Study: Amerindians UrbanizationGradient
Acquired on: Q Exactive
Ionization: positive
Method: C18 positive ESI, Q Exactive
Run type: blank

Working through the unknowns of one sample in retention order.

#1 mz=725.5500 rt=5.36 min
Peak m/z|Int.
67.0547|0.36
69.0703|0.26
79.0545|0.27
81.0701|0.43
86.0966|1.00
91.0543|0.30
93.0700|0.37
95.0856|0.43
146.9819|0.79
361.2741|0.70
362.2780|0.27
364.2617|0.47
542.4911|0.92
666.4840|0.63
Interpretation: Low-mass fragments fit 95.0856 C7H11+, 93.0700 C7H9+, 91.0543 C7H7+, 86.0966 C5H12N+, 81.0701 C6H9+, 79.0545 C6H7+, 69.0703 C5H9+, 67.0547 C5H7+. Possible markers: 91.0543 (benzyl or tropylium). No confident formula. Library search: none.

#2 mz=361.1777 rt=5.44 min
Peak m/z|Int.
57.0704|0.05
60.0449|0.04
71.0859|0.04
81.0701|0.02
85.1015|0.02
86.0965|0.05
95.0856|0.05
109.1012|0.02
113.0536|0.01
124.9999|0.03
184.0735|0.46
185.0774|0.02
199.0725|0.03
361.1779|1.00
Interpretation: Low-mass fragments fit 109.1012 C8H13+, 95.0856 C7H11+, 86.0965 C5H12N+, 85.1015 C6H13+, 71.0859 C5H11+, 60.0449 C2H6NO+, 57.0704 C4H9+. No confident formula. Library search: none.

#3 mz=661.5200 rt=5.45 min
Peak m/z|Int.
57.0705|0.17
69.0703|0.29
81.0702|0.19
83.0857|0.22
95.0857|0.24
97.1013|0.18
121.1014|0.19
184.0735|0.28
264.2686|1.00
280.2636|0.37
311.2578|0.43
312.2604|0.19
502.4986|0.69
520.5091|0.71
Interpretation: Low-mass fragments fit 121.1014 C9H13+, 97.1013 C7H13+, 95.0857 C7H11+, 83.0857 C6H11+, 81.0702 C6H9+, 69.0703 C5H9+, 57.0705 C4H9+. No confident formula. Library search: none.

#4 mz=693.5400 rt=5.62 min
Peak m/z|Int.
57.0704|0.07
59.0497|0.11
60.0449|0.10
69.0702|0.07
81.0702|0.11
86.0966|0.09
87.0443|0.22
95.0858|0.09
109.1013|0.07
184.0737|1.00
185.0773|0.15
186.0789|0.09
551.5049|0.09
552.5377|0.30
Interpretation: Low-mass fragments fit 109.1013 C8H13+, 95.0858 C7H11+, 87.0443 C4H7O2+, 86.0966 C5H12N+, 81.0702 C6H9+, 69.0702 C5H9+, 60.0449 C2H6NO+, 59.0497 C3H7O+, 57.0704 C4H9+. No confident formula. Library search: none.

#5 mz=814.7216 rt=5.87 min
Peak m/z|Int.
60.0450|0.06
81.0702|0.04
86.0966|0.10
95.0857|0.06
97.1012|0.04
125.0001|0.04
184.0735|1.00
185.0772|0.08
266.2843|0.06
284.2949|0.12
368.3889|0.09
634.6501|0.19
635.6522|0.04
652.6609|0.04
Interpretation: Low-mass fragments fit 95.0857 C7H11+, 86.0966 C5H12N+, 60.0450 C2H6NO+. No confident formula. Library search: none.

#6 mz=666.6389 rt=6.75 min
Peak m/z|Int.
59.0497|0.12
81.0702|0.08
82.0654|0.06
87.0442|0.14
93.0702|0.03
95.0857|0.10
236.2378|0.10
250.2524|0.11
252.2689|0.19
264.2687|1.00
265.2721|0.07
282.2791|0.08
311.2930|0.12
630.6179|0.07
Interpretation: Probably Cer 42:1;O3, C42H83NO4, as [M+H]+.
Assigned peaks: 59.0497 = C3H7O+ | 81.0702 = C6H9+ | 82.0654 = C5H8N+ | 87.0442 = C4H7O2+ | 95.0857 = C7H11+ | 236.2378 = C16H30N+ | 250.2524 = C17H32N+ | 252.2689 = C17H34N+ | 264.2687 = C18H34N+ | 282.2791 = C18H36NO+ | 630.6179 = C42H80NO2+ (2 H2O lost)

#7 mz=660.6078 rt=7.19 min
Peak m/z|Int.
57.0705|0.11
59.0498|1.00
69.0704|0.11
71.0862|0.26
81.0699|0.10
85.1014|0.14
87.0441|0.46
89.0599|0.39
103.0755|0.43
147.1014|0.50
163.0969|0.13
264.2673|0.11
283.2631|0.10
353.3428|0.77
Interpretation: Low-mass fragments fit 163.0969 C7H15O4+, 103.0755 C5H11O2+, 89.0599 C4H9O2+, 87.0441 C4H7O2+, 85.1014 C6H13+, 81.0699 C6H9+, 71.0862 C5H11+, 69.0704 C5H9+, 59.0498 C3H7O+, 57.0705 C4H9+. Possible markers: 89.0599 (polyethylene glycol unit). No confident formula. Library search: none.

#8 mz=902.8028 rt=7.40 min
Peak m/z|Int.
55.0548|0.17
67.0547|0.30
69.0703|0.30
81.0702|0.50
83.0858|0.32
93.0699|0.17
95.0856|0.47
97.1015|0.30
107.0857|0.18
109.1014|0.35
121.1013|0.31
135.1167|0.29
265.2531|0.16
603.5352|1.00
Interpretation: Low-mass fragments fit 135.1167 C10H15+, 121.1013 C9H13+, 109.1014 C8H13+, 107.0857 C8H11+, 97.1015 C7H13+, 95.0856 C7H11+, 93.0699 C7H9+, 83.0858 C6H11+, 81.0702 C6H9+, 69.0703 C5H9+, 67.0547 C5H7+, 55.0548 C4H7+. No confident formula. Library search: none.

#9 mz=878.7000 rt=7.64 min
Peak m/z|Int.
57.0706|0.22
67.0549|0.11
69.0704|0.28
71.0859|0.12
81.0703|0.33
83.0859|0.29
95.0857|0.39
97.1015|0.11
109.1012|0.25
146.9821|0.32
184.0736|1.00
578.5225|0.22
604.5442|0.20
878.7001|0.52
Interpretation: Tentative composition C52H97NO7P+.
Assigned peaks: 57.0706 = C4H9+ | 67.0549 = C5H7+ | 69.0704 = C5H9+ | 71.0859 = C5H11+ | 81.0703 = C6H9+ | 83.0859 = C6H11+ | 95.0857 = C7H11+ | 97.1015 = C7H13+ | 109.1012 = C8H13+ | 184.0736 = C5H15NO4P+ | 604.5442 = C35H75NO4P+ | 878.7001 = C52H97NO7P+ precursor

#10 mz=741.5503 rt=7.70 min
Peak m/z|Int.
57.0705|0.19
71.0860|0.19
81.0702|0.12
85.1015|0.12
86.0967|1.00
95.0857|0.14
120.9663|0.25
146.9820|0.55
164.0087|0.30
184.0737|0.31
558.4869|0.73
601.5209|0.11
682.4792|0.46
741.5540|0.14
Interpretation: Likely formula C39H79N2O7P ([M+Na]+, ion C39H79N2NaO7P+). Likely class: Sphingolipids.
Assigned peaks: 57.0705 = C4H9+ | 71.0860 = C5H11+ | 81.0702 = C6H9+ | 85.1015 = C6H13+ | 86.0967 = C5H12N+ | 95.0857 = C7H11+ | 146.9820 = C2H5NaO4P+ | 164.0087 = C2H8NNaO4P+ | 682.4792 = C36H70NNaO7P+ (C3H9N lost) | 741.5540 = C39H79N2NaO7P+ precursor

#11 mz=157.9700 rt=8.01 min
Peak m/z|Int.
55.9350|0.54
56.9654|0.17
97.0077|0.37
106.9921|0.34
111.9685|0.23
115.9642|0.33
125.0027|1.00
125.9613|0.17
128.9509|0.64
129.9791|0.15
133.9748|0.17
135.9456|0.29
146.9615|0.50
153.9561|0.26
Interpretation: Likely inorganic or metal-containing ion.
